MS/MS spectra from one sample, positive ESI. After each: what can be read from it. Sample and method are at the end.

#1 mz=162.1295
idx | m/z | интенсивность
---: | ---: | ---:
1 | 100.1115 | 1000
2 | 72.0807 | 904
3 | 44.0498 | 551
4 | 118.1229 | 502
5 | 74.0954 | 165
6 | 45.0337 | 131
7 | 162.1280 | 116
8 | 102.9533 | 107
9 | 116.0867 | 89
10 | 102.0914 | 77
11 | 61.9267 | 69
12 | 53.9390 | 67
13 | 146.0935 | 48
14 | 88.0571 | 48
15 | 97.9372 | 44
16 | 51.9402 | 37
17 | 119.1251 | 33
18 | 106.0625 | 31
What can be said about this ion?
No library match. Formula: undetermined. Small ions: 100.1115 C6H14N+, 74.0954 C4H12N+, 72.0807 C4H10N+, 44.0498 C2H6N+. Elutes at 3859 s.

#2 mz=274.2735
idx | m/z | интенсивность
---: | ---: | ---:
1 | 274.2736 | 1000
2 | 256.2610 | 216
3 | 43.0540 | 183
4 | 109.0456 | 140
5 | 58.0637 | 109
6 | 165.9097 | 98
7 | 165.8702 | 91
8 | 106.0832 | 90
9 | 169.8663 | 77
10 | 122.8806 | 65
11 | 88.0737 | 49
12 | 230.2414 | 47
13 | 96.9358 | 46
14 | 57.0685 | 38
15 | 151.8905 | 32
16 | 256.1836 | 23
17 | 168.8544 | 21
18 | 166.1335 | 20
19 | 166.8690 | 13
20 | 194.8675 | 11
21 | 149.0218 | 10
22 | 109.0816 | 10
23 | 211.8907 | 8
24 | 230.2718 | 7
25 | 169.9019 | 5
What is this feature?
Ion formula C16H36NO2+; adduct and structure open. Elutes at 3797 s.

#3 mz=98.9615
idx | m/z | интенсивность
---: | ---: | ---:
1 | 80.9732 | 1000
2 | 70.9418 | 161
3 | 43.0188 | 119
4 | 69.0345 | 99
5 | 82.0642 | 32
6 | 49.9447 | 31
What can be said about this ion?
Reads as inorganic or metal-containing ion. (p = 0.80). Elutes at 3857 s.

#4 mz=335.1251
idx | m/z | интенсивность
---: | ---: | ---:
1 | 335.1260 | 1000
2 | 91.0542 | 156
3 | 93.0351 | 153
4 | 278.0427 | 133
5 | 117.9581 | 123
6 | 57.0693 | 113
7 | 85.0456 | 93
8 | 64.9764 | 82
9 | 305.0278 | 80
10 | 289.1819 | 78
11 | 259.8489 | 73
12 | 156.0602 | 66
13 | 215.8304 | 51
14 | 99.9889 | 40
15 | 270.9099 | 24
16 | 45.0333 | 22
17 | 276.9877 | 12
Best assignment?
Tentatively Benzyl butyl phthalate, CCCCOC(=O)c1ccccc1C(=O)OCc1ccccc1 or a related isomer (C19H20O4, [M+Na]+). Elutes at 3804 s.

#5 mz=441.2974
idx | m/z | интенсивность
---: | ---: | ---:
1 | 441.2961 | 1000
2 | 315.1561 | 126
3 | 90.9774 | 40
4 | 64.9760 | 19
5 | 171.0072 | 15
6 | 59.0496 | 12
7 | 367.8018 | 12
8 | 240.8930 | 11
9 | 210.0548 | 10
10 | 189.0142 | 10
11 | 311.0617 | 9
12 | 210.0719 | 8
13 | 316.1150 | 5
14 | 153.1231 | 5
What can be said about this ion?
Tentatively Diisononyl phthalate, CC(C)CCCCCCOC(=O)c1ccccc1C(=O)OCCCCCCC(C)C or a related isomer (C26H42O4, [M+Na]+). (p = 0.69). Elutes at 3800 s.
Peak assignments: m/z 59.0496 C3H7O+ | m/z 189.0142 C8H6NaO4+ | m/z 315.1561 C17H24NaO4+ | m/z 441.2961 C26H42NaO4+ precursor
Candidates for C26H42O4 [M+Na]+, with the chance of each: Diisononyl phthalate, CC(C)CCCCCCOC(=O)c1ccccc1C(=O)OCCCCCCC(C)C 69% | Bis(3,5,5-trimethylhexyl) phthalate, CC(CCOC(=O)c1ccccc1C(=O)OCCC(C)CC(C)(C)C)CC(C)(C)C 7% | Dinonyl phthalate, CCCCCCCCCOC(=O)c1ccccc1C(=O)OCCCCCCCCC 5% | bis(2,4-dimethylheptyl) benzene-1,2-dicarboxylate, CCCC(C)CC(C)COC(=O)c1ccccc1C(=O)OCC(C)CC(C)CCC 3% | other 16%

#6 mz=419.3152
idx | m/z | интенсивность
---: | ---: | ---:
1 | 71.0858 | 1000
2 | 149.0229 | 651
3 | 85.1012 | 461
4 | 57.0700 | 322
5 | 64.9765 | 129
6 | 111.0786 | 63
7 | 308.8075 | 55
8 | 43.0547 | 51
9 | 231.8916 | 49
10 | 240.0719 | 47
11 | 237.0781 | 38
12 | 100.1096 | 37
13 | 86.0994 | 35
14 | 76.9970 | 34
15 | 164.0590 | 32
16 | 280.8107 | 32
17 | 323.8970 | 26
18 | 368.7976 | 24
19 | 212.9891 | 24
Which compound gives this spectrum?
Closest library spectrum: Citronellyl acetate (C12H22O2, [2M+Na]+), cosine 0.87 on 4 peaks; too weak to name it. Formula candidates: C26H43O4+, score 0.68. Top candidate: [M+H]+ of C26H42O4. If C26H43O4+: fragments: 149.0229 C8H5O3+, 85.1012 C6H13+, 71.0858 C5H11+, 57.0700 C4H9+, 43.0547 C3H7+. Elutes at 3833 s.

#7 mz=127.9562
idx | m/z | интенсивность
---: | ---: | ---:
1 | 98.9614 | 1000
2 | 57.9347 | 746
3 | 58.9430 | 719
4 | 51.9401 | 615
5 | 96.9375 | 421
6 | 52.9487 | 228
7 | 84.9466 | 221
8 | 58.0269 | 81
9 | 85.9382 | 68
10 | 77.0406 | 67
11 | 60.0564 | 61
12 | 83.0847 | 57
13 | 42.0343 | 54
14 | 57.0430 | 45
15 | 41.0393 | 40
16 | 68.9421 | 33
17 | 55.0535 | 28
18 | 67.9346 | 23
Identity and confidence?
Reads as inorganic or metal-containing ion. (p = 0.80). Elutes at 3834 s.

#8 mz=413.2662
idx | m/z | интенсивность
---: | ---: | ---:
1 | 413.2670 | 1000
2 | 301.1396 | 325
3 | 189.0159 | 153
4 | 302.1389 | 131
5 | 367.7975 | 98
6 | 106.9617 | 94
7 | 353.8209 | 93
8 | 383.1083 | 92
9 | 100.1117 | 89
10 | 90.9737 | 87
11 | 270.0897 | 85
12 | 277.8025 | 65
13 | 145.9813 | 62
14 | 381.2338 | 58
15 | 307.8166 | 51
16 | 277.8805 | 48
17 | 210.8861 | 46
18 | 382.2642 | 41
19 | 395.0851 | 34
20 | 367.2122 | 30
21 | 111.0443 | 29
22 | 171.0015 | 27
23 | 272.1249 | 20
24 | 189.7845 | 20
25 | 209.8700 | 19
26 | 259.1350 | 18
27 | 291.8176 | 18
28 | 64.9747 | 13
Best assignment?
Tentatively Dioctyl Phthalate, CCCCCCCCOC(=O)c1ccccc1C(=O)OCCCCCCCC or a related isomer (C24H38O4, [M+Na]+). Elutes at 3876 s.

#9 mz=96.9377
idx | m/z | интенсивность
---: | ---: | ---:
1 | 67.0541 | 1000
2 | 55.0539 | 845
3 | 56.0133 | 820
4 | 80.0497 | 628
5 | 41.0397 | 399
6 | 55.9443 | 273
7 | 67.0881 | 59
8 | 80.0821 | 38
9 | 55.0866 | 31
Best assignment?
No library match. Formula: undetermined. Elutes at 3809 s.

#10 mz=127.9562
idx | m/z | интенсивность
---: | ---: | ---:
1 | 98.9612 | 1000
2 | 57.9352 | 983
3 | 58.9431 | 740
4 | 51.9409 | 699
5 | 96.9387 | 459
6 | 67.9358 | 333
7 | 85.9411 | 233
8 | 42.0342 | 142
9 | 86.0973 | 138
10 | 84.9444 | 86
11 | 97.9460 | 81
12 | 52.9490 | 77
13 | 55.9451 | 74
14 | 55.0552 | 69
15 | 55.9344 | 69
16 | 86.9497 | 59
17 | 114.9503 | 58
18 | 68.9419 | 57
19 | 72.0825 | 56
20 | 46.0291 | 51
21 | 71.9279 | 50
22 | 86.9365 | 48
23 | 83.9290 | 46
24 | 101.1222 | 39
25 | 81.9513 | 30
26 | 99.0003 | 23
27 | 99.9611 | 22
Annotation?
Reads as inorganic or metal-containing ion. (p = 0.80). Elutes at 3801 s.

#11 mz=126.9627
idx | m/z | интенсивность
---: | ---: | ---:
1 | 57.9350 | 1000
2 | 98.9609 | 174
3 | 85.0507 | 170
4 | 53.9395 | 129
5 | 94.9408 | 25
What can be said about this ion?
Reads as inorganic or metal-containing ion. (p = 0.80). Elutes at 3872 s.

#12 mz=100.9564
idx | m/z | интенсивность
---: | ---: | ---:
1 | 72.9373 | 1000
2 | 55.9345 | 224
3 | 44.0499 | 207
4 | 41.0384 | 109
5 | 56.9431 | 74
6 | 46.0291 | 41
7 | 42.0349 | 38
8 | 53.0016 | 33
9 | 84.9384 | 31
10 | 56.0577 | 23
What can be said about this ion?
Reads as inorganic or metal-containing ion. (p = 0.80). Elutes at 3861 s.

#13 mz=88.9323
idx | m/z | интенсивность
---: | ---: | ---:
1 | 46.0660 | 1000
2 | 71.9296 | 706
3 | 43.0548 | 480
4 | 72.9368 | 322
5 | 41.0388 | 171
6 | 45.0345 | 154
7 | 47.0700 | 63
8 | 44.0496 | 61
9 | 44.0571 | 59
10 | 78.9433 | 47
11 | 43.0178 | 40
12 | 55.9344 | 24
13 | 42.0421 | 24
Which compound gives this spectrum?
Likely iron adduct ion: FeHO2+. (p = 0.97). Elutes at 3830 s.

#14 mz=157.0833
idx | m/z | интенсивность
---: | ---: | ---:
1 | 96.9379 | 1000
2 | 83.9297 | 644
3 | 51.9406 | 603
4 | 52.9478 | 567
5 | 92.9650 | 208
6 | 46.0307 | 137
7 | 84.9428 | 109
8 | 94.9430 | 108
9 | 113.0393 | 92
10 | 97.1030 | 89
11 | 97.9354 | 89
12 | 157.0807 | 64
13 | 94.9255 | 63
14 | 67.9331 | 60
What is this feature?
Reads as inorganic or metal-containing ion. (p = 0.80). Elutes at 3838 s.

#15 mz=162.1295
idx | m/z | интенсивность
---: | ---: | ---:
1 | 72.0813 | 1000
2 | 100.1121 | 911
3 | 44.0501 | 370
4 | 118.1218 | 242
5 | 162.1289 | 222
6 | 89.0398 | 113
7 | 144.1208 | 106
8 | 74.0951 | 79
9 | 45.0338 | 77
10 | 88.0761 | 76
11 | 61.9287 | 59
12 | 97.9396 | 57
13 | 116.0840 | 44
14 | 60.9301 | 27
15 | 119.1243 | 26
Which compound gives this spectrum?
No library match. Formula: undetermined. Small ions: 100.1121 C6H14N+, 74.0951 C4H12N+, 44.0501 C2H6N+. Elutes at 3822 s.

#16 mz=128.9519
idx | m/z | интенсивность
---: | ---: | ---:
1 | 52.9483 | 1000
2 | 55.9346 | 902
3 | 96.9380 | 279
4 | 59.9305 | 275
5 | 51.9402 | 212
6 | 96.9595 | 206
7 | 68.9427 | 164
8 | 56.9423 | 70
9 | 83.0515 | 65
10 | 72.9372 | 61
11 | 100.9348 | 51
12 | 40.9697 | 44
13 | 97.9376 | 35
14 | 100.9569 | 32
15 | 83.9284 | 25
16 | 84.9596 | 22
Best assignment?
Reads as inorganic or metal-containing ion. (p = 0.80). Elutes at 3849 s.

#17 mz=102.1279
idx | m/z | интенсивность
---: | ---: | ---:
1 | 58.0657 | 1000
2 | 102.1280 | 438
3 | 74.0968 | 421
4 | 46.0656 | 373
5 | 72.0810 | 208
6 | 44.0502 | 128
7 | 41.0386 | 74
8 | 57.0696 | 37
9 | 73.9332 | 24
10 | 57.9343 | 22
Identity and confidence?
Tentatively Triethylamine, CCN(CC)CC or a related isomer (C6H15N, [M+H]+). (p = 0.50). Elutes at 3855 s.
Peak assignments: m/z 41.0386 C3H5+ | m/z 44.0502 C2H6N+ | m/z 46.0656 C2H8N+ | m/z 58.0657 C3H8N+ | m/z 72.0810 C4H10N+ | m/z 74.0968 C4H12N+ | m/z 102.1280 C6H16N+ precursor
Candidates for C6H15N [M+H]+, with the chance of each: Triethylamine, CCN(CC)CC 48% | other 52%

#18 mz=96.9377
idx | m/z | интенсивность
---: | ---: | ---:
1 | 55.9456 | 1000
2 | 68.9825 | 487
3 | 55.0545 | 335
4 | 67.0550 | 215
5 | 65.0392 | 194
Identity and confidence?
Reads as inorganic or metal-containing ion. (p = 0.80). Elutes at 3843 s.

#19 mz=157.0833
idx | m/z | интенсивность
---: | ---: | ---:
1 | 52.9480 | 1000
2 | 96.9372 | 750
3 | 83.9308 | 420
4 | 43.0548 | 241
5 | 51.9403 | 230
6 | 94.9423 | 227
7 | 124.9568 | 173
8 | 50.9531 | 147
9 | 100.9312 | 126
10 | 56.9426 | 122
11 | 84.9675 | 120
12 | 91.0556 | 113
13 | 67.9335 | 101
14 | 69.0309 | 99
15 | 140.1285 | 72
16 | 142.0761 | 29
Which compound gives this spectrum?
Reads as inorganic or metal-containing ion. (p = 0.80). Elutes at 3871 s.

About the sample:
Organism or sample type: Homo sapiens
Instrument: 6545 Q-TOF LC/MS
Data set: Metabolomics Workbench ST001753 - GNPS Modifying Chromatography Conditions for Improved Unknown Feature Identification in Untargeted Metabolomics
Keywords: GNPS
Accession: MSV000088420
